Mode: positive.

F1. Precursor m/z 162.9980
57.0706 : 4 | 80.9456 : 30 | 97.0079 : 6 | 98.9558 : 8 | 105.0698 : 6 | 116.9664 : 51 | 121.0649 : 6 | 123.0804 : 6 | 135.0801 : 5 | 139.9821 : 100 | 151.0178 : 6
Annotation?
Reads as inorganic or metal-containing ion. Confidence 0.80. Retention 2.1 min.

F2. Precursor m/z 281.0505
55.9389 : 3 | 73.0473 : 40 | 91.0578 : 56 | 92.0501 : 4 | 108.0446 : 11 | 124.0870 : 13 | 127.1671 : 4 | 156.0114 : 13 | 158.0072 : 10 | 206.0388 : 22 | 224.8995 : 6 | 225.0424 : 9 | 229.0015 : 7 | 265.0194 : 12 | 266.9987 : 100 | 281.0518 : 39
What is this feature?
Reads as siloxane background ion. Confidence 0.95. Retention 2.1 min.

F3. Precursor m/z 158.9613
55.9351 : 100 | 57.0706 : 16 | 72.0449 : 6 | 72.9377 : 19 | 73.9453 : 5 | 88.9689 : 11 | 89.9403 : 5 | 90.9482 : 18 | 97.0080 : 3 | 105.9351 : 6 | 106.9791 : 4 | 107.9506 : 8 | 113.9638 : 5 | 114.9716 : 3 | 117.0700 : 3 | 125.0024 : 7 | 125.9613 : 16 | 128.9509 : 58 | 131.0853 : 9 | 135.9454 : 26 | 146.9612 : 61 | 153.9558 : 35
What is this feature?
Reads as inorganic or metal-containing ion. Confidence 0.80. Retention 2.2 min.

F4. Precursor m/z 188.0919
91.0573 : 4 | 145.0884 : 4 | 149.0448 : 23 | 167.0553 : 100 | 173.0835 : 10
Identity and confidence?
Reads as siloxane background ion. Confidence 0.95. Retention 2.4 min.

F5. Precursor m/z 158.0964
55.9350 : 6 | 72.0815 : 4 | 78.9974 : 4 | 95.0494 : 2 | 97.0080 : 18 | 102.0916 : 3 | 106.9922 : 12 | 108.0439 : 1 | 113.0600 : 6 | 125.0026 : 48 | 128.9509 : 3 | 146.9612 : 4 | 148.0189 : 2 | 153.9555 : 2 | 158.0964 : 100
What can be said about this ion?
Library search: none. No formula scored well. Retention 2.5 min.

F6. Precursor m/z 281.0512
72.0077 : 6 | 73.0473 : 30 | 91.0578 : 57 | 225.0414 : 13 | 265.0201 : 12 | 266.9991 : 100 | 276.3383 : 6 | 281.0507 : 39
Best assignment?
Reads as siloxane background ion. Confidence 0.95. Retention 2.7 min.

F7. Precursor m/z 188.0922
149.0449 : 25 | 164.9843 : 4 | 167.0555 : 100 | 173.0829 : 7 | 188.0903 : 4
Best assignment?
Reads as siloxane background ion. Confidence 0.95. Retention 2.8 min.

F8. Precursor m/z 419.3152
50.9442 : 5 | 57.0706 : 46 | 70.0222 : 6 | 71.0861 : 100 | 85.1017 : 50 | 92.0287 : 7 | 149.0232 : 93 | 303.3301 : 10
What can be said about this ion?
C26H43O4+; most likely C26H42O4 as [M+H]+. No structure assigned. Likely class: Benzene and substituted derivatives. Confidence 0.97. Retention 3.2 min.
Annotated peaks: 149.0232 = C8H5O3+; 85.1017 = C6H13+; 71.0861 = C5H11+; 57.0706 = C4H9+
Ranked candidates for C26H42O4 [M+H]+: Diisononyl phthalate, CC(C)CCCCCCOC(=O)c1ccccc1C(=O)OCCCCCCC(C)C 0.30; Bis(3,5,5-trimethylhexyl) phthalate, CC(CCOC(=O)c1ccccc1C(=O)OCCC(C)CC(C)(C)C)CC(C)(C)C 0.05; bis(2,4-dimethylheptyl) benzene-1,2-dicarboxylate, CCCC(C)CC(C)COC(=O)c1ccccc1C(=O)OCC(C)CC(C)CCC 0.03; none of these 0.62

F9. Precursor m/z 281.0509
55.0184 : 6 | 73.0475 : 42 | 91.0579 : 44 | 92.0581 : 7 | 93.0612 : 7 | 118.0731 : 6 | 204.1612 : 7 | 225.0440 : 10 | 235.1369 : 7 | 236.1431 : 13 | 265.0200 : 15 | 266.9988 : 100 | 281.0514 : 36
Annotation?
Reads as siloxane background ion. Confidence 0.95. Retention 3.3 min.

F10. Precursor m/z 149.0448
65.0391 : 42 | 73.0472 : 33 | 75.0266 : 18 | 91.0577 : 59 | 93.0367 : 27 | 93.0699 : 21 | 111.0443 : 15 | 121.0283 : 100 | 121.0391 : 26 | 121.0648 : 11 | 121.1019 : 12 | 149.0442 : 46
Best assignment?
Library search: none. No formula scored well. Small ions: 111.0443 C6H7O2+. Retention 3.3 min.

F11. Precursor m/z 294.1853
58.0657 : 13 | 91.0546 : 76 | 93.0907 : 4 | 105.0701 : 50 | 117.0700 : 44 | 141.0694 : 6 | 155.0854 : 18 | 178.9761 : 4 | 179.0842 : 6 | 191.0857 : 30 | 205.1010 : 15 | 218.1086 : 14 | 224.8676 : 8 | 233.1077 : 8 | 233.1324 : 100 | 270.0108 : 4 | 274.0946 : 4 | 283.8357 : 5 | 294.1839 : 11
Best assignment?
[M+H]+ of C20H23NO, probably Amitriptylinoxide, C[N+](C)([O-])CCC=C1c2ccccc2CCc2ccccc21. Likely class: Dibenzocycloheptenes. Confidence 0.81. Retention 3.5 min.
Annotated peaks: 294.1839 = C20H24NO+ (precursor); 233.1324 = C18H17+ from *CCC=C1c2ccccc2CCc2ccccc21; 218.1086 = C17H14+•; 205.1010 = C16H13+ from *C=C1c2ccccc2CCc2ccccc21; 191.0857 = C15H11+; 155.0854 = C12H11+; 141.0694 = C11H9+; 117.0700 = C9H9+; 105.0701 = C8H9+; 91.0546 = C7H7+ benzyl/tropylium; 58.0657 = C3H8N+ dimethyliminium
Ranked candidates for C20H23NO [M+H]+: Amitriptylinoxide, C[N+](C)([O-])CCC=C1c2ccccc2CCc2ccccc21 0.81; none of these 0.19

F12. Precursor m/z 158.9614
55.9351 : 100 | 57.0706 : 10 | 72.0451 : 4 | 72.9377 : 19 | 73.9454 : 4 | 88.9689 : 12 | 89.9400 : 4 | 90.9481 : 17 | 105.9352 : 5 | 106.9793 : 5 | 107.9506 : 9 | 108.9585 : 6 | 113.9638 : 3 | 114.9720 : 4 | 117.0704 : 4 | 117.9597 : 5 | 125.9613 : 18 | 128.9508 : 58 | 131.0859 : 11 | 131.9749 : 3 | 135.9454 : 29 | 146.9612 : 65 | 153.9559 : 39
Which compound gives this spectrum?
Reads as inorganic or metal-containing ion. Confidence 0.80. Retention 3.6 min.

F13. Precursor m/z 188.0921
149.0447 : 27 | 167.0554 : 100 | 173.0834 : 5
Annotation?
Reads as siloxane background ion. Confidence 0.95. Retention 3.7 min.

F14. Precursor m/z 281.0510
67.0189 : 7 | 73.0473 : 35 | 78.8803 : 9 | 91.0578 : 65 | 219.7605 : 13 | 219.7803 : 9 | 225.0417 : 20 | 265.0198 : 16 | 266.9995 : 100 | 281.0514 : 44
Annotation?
Reads as siloxane background ion. Confidence 0.95. Retention 3.7 min.

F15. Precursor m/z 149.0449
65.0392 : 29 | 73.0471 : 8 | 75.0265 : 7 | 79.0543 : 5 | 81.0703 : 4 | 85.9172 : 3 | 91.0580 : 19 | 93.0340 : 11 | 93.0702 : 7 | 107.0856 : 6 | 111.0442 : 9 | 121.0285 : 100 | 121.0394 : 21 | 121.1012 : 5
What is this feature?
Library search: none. No formula scored well. Small ions: 111.0442 C6H7O2+. Retention 3.9 min.

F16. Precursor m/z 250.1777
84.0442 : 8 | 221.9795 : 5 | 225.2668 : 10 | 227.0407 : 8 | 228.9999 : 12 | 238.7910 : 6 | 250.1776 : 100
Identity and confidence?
Composition C13H25NNaO2+; not identified further. This ion alone may not settle the call. Retention 4.0 min.

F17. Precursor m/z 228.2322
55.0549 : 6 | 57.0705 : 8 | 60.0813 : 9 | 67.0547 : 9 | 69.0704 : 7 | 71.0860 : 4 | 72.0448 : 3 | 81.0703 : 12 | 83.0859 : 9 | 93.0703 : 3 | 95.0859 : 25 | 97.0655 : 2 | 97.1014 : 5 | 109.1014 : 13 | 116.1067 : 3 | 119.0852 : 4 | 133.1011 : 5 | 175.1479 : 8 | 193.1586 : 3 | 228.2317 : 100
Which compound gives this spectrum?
C14H30NO+; most likely C14H29NO as [M+H]+. No structure assigned. Confidence 0.82. Retention 4.3 min.
Annotated peaks: 228.2317 = C14H30NO+ (precursor); 116.1067 = C6H14NO+; 109.1014 = C8H13+; 97.1014 = C7H13+; 97.0655 = C6H9O+; 95.0859 = C7H11+; 93.0703 = C7H9+; 83.0859 = C6H11+; 81.0703 = C6H9+; 72.0448 = C3H6NO+; 71.0860 = C5H11+; 69.0704 = C5H9+; 67.0547 = C5H7+; 60.0813 = C3H10N+; 57.0705 = C4H9+; 55.0549 = C4H7+

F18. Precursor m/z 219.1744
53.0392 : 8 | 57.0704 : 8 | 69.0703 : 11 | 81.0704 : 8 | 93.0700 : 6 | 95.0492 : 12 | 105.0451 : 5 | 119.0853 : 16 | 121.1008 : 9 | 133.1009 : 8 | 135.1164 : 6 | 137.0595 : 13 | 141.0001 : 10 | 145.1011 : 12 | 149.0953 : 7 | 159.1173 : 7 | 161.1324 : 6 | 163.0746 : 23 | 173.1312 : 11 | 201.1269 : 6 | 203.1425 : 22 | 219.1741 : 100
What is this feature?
Composition C15H23O+; not identified further. Likely class: Prenol lipids. Confidence 0.99. Retention 4.3 min.
Annotated peaks: 219.1741 = C15H23O+ (precursor); 161.1324 = C12H17+ (C3H6O lost); 159.1173 = C12H15+ (C3H8O lost); 145.1011 = C11H13+ (C4H10O lost); 135.1164 = C10H15+ (C5H8O lost); 133.1009 = C10H13+ (C5H10O lost); 121.1008 = C9H13+ (C6H10O lost); 119.0853 = C9H11+; 95.0492 = C6H7O+; 93.0700 = C7H9+; 81.0704 = C6H9+; 69.0703 = C5H9+; 57.0704 = C4H9+; 53.0392 = C4H5+
Ranked candidates for C15H22O [M+H]+: Solavetivone, C=C(C)C1CCC2(C1)C(C)=CC(=O)CC2C 0.13; CC(=O)CCC1C(C2=CCC=C2C)C1(C)C 0.09; C=C(C)C1CC(=O)C2(C)CCC(C)=CC2C1 0.04; none of these 0.74

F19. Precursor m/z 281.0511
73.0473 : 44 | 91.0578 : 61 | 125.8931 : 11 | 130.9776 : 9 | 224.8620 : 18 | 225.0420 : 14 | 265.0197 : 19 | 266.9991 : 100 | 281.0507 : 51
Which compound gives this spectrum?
Reads as siloxane background ion. Confidence 0.95. Retention 4.3 min.

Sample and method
Mass spectrometer: Q Exactive HF
Study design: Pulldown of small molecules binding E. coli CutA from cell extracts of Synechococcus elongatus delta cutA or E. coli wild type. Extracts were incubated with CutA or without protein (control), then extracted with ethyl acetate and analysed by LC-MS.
Run type: pooled QC
Title: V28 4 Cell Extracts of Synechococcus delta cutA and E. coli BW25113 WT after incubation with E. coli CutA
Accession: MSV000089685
